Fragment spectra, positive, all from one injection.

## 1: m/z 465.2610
strong (>30%): 311.257 [C19H35O3+] 325.273 [C20H37O3+] 155.010 [C3H8O5P+]
medium (5-30%): 98.984 [H4O4P+] 95.086 [C7H11+] 81.070 [C6H9+] 83.086 [C6H11+] 69.070 [C5H9+] 312.261 62.060 121.101 [C9H13+] 135.117 [C10H15+] 97.101 [C7H13+] 67.055 [C5H7+] 447.252 [C22H40O7P+ (H2O lost)] 109.101 [C8H13+] 123.117 [C9H15+] 237.221 [C16H29O+] 55.055 [C4H7+] 294.279 137.133 [C10H17+] 57.034 [C3H5O+] 137.000 [C3H6O4P+] 107.085 [C8H11+] 57.070 [C4H9+]
weak (<5%): 93.070 [C7H9+] 79.054 [C6H7+] 149.132 [C11H17+]
Interpretation: Tentative composition C22H42O8P+. Estimated probability 0.61. Eluted at 4.2 min.

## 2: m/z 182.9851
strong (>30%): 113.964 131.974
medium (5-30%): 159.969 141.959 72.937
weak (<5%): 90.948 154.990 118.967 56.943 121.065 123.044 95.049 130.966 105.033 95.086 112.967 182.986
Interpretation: Reads as inorganic or metal-containing ion. Estimated probability 0.80. Eluted at 4.2 min.

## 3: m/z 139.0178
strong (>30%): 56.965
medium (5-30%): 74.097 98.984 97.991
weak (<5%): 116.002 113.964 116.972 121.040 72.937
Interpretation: Reads as inorganic or metal-containing ion. Estimated probability 0.80. Eluted at 4.3 min.

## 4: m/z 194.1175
strong (>30%): 194.118 [C11H16NO2+ precursor] 135.044 [C8H7O2+ (C3H9N lost)]
medium (5-30%): 58.066 [C3H8N+] 138.066
weak (<5%): 136.047 89.060 116.968 107.049 [C7H7O+ (C4H9NO lost)] 95.049 149.060
Interpretation: [M]+ of C11H16NO2; best candidate, uncertain: (4-carboxyphenyl)methyl-trimethylazanium, C[N+](C)(C)Cc1ccc(C(=O)O)cc1. Estimated probability 0.56. Eluted at 4.4 min.
Possible structures for C11H16NO2 [M]+ (probability): (4-carboxyphenyl)methyl-trimethylazanium, C[N+](C)(C)Cc1ccc(C(=O)O)cc1: 56%; (3-carboxyphenyl)methyl-trimethylazanium, C[N+](C)(C)Cc1cccc(C(=O)O)c1: 6%; none of these: 38%

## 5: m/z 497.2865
strong (>30%): 325.274 [C20H37O3+]
medium (5-30%): 326.276 313.274 [C19H37O3+] 69.070 [C5H9+] 83.086 [C6H11+] 155.011 [C3H8O5P+] 98.984 [H4O4P+] 97.101 [C7H13+] 95.086 [C7H11+] 81.070 [C6H9+] 88.039 57.070 [C4H9+] 109.101 [C8H13+] 121.101 [C9H13+] 135.117 [C10H15+] 93.070 [C7H9+] 71.086 [C5H11+] 55.055 [C4H7+] 57.034 [C3H5O+] 106.050 475.211
weak (<5%): 67.054 123.117 149.132 85.102 89.060 233.224 393.241
Interpretation: A weak lead: LPG 17:1, C23H45O9P, [M+H]+. Estimated probability 0.58. Eluted at 4.4 min.

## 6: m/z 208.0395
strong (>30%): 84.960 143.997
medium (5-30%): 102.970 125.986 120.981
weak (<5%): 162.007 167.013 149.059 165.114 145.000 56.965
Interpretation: Likely calcium adduct ion: CaC7H10N3O2+. Estimated probability 0.80. Eluted at 4.4 min.

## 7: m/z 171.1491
strong (>30%): 171.149 [C9H19N2O+ precursor] 89.071 [C3H9N2O+ (C6H10 lost)] 72.045 [C3H6NO+ (C6H13N lost)] 88.953
medium (5-30%): 148.978 83.086 [C6H11+ (C3H8N2O lost)] 88.039 106.963
weak (<5%): 130.061 130.966 55.055 [C4H7+] 147.990 125.961 124.974 107.951 69.070
Interpretation: Likely 3-Cyclohexyl-1,1-dimethylurea, CN(C)C(=O)NC1CCCCC1 (C9H18N2O, [M+H]+). Estimated probability 0.74. Eluted at 4.4 min.
Possible structures for C9H18N2O [M+H]+ (probability): 3-Cyclohexyl-1,1-dimethylurea, CN(C)C(=O)NC1CCCCC1: 74%; none of these: 26%

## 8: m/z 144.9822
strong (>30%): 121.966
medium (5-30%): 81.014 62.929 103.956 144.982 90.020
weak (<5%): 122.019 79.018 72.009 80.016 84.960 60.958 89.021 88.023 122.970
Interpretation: Reads as inorganic or metal-containing ion. A better scan would help confirm this. Estimated probability 0.78. Eluted at 4.4 min.

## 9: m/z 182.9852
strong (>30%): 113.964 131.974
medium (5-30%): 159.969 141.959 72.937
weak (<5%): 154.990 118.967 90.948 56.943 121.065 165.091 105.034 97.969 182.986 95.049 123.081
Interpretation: Reads as inorganic or metal-containing ion. Estimated probability 0.80. Eluted at 4.4 min.

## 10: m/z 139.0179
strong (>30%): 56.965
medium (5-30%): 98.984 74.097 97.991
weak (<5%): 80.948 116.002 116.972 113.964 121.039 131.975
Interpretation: Reads as inorganic or metal-containing ion. Estimated probability 0.80. Eluted at 4.5 min.

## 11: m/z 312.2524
strong (>30%): 91.054 [C7H7+] 253.195 149.023
medium (5-30%): 294.242 [C18H32NO2+ (H2O lost)] 156.175 [C10H22N+] 83.086 [C6H11+] 211.149 57.070 [C4H9+] 55.055 [C4H7+]
weak (<5%): 110.096 69.070 [C5H9+] 95.085 [C7H11+] 159.117 156.102 80.948 295.245 71.086 197.133 85.101 81.070 155.085 97.101 173.133 93.070 82.945 281.189 185.131 67.055
Interpretation: Tentative composition C18H34NO3+. A better scan would help confirm this. Estimated probability 0.81. Eluted at 4.6 min.

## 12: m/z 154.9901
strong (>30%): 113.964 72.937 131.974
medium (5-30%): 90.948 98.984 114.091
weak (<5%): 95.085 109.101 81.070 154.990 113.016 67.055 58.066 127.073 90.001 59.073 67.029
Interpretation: Reads as inorganic or metal-containing ion. Estimated probability 0.80. Eluted at 4.7 min.

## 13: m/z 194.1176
strong (>30%): 194.118 [C11H16NO2+ precursor] 135.044 [C8H7O2+ (C3H9N lost)]
medium (5-30%): 58.066 [C3H8N+] 138.066
weak (<5%): 116.968 89.060 136.047 107.049 [C7H7O+ (C4H9NO lost)] 133.086
Interpretation: [M]+ of C11H16NO2; best candidate, uncertain: (4-carboxyphenyl)methyl-trimethylazanium, C[N+](C)(C)Cc1ccc(C(=O)O)cc1. Estimated probability 0.56. Eluted at 4.7 min.
Possible structures for C11H16NO2 [M]+ (probability): (4-carboxyphenyl)methyl-trimethylazanium, C[N+](C)(C)Cc1ccc(C(=O)O)cc1: 56%; (3-carboxyphenyl)methyl-trimethylazanium, C[N+](C)(C)Cc1cccc(C(=O)O)c1: 6%; none of these: 38%

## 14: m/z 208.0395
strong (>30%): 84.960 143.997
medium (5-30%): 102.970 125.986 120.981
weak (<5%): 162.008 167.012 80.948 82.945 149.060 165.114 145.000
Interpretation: Likely calcium adduct ion: CaC7H10N3O2+. Estimated probability 0.80. Eluted at 4.8 min.

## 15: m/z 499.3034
strong (>30%): 327.289 [C20H39O3+]
medium (5-30%): 499.298 [C23H48O9P+ precursor] 328.293 155.011 [C3H8O5P+] 80.948 71.086 [C5H11+] 89.059 [C4H9O2+] 97.101 [C7H13+] 85.101 [C6H13+] 109.101 [C8H13+] 57.070 [C4H9+] 95.086 [C7H11+] 255.211 [C19H27+] 81.070 [C6H9+]
weak (<5%): 59.049 [C3H7O+] 90.977 311.019 135.117 [C10H15+] 98.984 [H4O4P+] 217.099 64.914
Interpretation: A weak lead: LPG 17:0, C23H47O9P, [M+H]+. Estimated probability 0.64. Eluted at 4.8 min.

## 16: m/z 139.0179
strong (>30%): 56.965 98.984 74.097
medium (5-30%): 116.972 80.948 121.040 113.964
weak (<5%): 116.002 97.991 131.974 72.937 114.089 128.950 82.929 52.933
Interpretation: Reads as inorganic or metal-containing ion. Estimated probability 0.80. Eluted at 4.8 min.

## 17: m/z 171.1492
strong (>30%): 171.149 [C9H19N2O+ precursor] 89.071 [C3H9N2O+ (C6H10 lost)] 72.045 [C3H6NO+ (C6H13N lost)]
medium (5-30%): 88.953 83.086 [C6H11+ (C3H8N2O lost)] 130.061
weak (<5%): 88.039 109.101 [C8H13+ (CH6N2O lost)] 148.977 55.055 [C4H7+] 130.967 106.963 107.951 111.044 127.928 65.963
Interpretation: [M+H]+ of C9H18N2O; best candidate, uncertain: 3-Cyclohexyl-1,1-dimethylurea, CN(C)C(=O)NC1CCCCC1. Estimated probability 0.54. Eluted at 4.8 min.
Possible structures for C9H18N2O [M+H]+ (probability): 3-Cyclohexyl-1,1-dimethylurea, CN(C)C(=O)NC1CCCCC1: 54%; none of these: 46%

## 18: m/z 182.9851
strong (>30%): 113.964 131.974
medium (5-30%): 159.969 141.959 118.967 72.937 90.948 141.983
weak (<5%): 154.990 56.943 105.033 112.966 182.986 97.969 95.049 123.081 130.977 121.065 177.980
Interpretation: Reads as inorganic or metal-containing ion. Estimated probability 0.80. Eluted at 4.9 min.

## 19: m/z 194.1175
strong (>30%): 194.118 [C11H16NO2+ precursor] 135.044 [C8H7O2+ (C3H9N lost)]
medium (5-30%): 58.066 [C3H8N+] 138.066
weak (<5%): 116.968 136.048 89.060 107.049 112.967 59.073 149.060
Interpretation: [M]+ of C11H16NO2; best candidate, uncertain: (4-carboxyphenyl)methyl-trimethylazanium, C[N+](C)(C)Cc1ccc(C(=O)O)cc1. Estimated probability 0.56. Eluted at 4.9 min.
Possible structures for C11H16NO2 [M]+ (probability): (4-carboxyphenyl)methyl-trimethylazanium, C[N+](C)(C)Cc1ccc(C(=O)O)cc1: 56%; (3-carboxyphenyl)methyl-trimethylazanium, C[N+](C)(C)Cc1cccc(C(=O)O)c1: 6%; none of these: 38%

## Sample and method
Source: Leptospira
MS platform: Q Exactive
Preparation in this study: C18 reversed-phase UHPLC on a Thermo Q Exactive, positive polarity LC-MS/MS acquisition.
Medium: EMJH medium
Method: C18 RP-UHPLC Q Exactive positive mode
Keywords: Metabolomics, Leptospira
Accession: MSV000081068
